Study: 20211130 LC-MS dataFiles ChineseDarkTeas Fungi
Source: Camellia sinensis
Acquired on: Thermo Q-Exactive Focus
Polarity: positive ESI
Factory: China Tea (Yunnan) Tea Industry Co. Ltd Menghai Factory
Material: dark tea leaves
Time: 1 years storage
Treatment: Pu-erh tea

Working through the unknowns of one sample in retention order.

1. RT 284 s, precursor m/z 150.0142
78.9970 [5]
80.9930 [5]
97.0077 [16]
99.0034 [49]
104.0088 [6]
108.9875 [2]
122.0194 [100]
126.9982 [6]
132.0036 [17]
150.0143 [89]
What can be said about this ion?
Neutral losses: H2O to 132.0036, CO to 122.0194.

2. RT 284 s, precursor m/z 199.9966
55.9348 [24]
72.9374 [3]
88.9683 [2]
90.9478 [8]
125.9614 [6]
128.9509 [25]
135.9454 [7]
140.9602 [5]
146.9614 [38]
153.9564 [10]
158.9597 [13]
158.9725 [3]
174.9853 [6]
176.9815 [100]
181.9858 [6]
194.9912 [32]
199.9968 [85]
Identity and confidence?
Likely inorganic or metal-containing ion.

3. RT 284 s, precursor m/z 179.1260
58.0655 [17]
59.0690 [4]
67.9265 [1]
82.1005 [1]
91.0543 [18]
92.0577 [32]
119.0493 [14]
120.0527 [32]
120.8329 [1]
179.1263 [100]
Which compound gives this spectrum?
Ion formula C11H16NO+; adduct and structure open. What was isolated is the M+1 isotope of that ion.

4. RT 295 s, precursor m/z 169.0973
70.0653 [63] = C4H8N+ pyrrolinium (proline/pyrrolidine immonium)
72.0446 [8] = C3H6NO+ loss of C5H7NO
96.0810 [4] = C6H10N+ loss of C2H3NO2
98.0602 [25] = C5H8NO+ loss of C3H5NO
100.0245 [3]
105.0034 [3]
124.1124 [3]
125.1073 [3] = C7H13N2+ loss of CO2
128.0196 [6]
141.1021 [5] = C7H13N2O+ loss of CO
146.0302 [1]
169.0974 [100] = C8H13N2O2+ precursor
Identity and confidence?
[M+H]+ of C8H12N2O2, probably Cyclo(-Ala-Pro), CC1N=C(O)C2CCCN2C1=O. Likely class: Carboxylic acids and derivatives.
Chance of each structure for C8H12N2O2 [M+H]+: Cyclo(-Ala-Pro), CC1N=C(O)C2CCCN2C1=O, p=70% | something else, p=30%

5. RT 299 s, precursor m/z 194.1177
58.0656 [16] = C3H8N+
107.0495 [17] = C7H7O+ loss of C4H9NO
135.0443 [63] = C8H7O2+ loss of C3H9N
194.1179 [100] = C11H16NO2+ precursor
What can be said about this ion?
C11H16NO2+; most likely C11H16NO2 as [M]+. No structure assigned.
Chance of each structure for C11H16NO2 [M]+: (4-carboxyphenyl)methyl-trimethylazanium, C[N+](C)(C)Cc1ccc(C(=O)O)cc1, p=52% | (3-carboxyphenyl)methyl-trimethylazanium, C[N+](C)(C)Cc1cccc(C(=O)O)c1, p=6% | something else, p=42%

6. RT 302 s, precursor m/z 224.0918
79.0545 [4]
103.0543 [4]
105.0703 [22] = C8H9+
117.0572 [3]
130.0650 [3]
132.0810 [54] = C9H10N+ loss of C2H4O4
178.0865 [100] = C10H12NO2+ loss of CH2O2
224.0918 [13] = C11H14NO4+ precursor
Which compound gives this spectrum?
[M+H]+ of C11H13NO4; best candidate, uncertain: 2-(carboxymethylamino)-3-phenylpropanoic acid, O=C(O)CNC(Cc1ccccc1)C(=O)O. Likely class: Carboxylic acids and derivatives.
Chance of each structure for C11H13NO4 [M+H]+: 2-(carboxymethylamino)-3-phenylpropanoic acid, O=C(O)CNC(Cc1ccccc1)C(=O)O, p=52% | something else, p=48%

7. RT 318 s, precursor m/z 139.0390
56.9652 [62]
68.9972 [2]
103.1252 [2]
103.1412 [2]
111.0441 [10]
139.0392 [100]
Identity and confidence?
Ion formula C7H7O3+; adduct and structure open. This scan alone may not settle the call.

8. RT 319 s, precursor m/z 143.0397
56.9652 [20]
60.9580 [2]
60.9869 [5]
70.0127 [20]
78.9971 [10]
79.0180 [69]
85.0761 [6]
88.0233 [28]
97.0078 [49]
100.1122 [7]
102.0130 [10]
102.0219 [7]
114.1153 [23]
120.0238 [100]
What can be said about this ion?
No confident match or formula.

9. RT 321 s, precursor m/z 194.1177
58.0656 [16] = C3H8N+
107.0494 [21] = C7H7O+ loss of C4H9NO
130.0168 [1]
135.0442 [66] = C8H7O2+ loss of C3H9N
170.9733 [4]
194.1178 [100] = C11H16NO2+ precursor
Identity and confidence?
C11H16NO2+; most likely C11H16NO2 as [M]+. No structure assigned.
Chance of each structure for C11H16NO2 [M]+: (4-carboxyphenyl)methyl-trimethylazanium, C[N+](C)(C)Cc1ccc(C(=O)O)cc1, p=52% | (3-carboxyphenyl)methyl-trimethylazanium, C[N+](C)(C)Cc1cccc(C(=O)O)c1, p=6% | something else, p=42%

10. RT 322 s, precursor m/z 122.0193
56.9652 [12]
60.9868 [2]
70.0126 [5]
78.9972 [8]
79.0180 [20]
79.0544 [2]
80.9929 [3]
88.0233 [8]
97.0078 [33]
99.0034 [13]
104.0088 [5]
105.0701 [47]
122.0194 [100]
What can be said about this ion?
No annotation.

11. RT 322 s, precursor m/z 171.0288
56.9491 [3]
72.0443 [6]
79.8769 [3]
88.9527 [5]
89.0713 [6]
100.1119 [4]
153.0185 [100] = C7H5O4+ loss of H2O
171.0288 [41] = C7H7O5+ precursor
What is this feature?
[M+H]+ of C7H6O5, probably Phloroglucinol carboxylic acid, O=C(O)c1c(O)cc(O)cc1O. Likely class: Benzene and substituted derivatives.
Chance of each structure for C7H6O5 [M+H]+: Phloroglucinol carboxylic acid, O=C(O)c1c(O)cc(O)cc1O, p=74% | 4-hydroxy-2-methyl-6-oxopyran-3-carboxylic acid, Cc1oc(=O)cc(O)c1C(=O)O, p=5% | something else, p=21%

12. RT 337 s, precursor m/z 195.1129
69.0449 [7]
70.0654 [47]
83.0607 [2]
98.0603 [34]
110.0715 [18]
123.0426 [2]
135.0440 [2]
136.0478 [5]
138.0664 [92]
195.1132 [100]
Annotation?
Ion formula C10H15N2O2+; adduct and structure open.

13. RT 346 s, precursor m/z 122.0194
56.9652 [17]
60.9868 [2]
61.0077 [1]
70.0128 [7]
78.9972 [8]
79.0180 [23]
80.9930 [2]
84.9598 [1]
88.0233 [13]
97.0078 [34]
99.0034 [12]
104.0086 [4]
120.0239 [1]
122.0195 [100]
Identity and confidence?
Neutral losses: H2O to 104.0086.

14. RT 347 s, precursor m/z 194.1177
58.0656 [14] = C3H8N+
107.0493 [21] = C7H7O+ loss of C4H9NO
130.0167 [2]
135.0443 [62] = C8H7O2+ loss of C3H9N
166.0499 [1]
170.9721 [2]
194.1178 [100] = C11H16NO2+ precursor
What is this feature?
C11H16NO2+; most likely C11H16NO2 as [M]+. No structure assigned.
Chance of each structure for C11H16NO2 [M]+: (4-carboxyphenyl)methyl-trimethylazanium, C[N+](C)(C)Cc1ccc(C(=O)O)cc1, p=52% | (3-carboxyphenyl)methyl-trimethylazanium, C[N+](C)(C)Cc1cccc(C(=O)O)c1, p=6% | something else, p=42%

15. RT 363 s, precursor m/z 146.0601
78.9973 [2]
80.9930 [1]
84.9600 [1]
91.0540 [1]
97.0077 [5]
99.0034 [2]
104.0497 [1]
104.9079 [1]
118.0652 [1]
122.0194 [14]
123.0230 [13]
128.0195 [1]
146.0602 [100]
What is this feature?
Tentative composition C9H8NO+. This scan alone may not settle the call.

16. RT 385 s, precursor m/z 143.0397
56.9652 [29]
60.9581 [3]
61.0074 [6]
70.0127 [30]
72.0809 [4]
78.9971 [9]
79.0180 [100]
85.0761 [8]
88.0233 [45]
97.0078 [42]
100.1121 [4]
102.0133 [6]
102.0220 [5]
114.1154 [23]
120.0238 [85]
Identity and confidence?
No annotation.
